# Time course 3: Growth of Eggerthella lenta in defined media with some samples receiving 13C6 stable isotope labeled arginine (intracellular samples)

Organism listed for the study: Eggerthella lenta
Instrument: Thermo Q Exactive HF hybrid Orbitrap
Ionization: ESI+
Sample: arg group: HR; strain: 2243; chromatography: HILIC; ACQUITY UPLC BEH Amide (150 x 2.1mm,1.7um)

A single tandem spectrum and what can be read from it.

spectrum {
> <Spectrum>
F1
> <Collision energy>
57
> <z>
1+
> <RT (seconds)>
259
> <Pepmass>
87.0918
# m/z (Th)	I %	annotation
59.061	3	C2H7N2+ (loss of C2H4)
70.065	40	C4H8N+ (loss of NH3)
83.986	1
87.092	100	C4H11N2+ precursor
}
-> C4H11N2+; most likely C4H10N2 as [M+H]+. No structure assigned.
Chance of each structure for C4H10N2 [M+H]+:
- Piperazine, C1CNCCN1 9%
- pyrrolidin-3-amine, NC1CCNC1 8%
- butanimidamide, CCCC(=N)N 4%
- none of these 79%
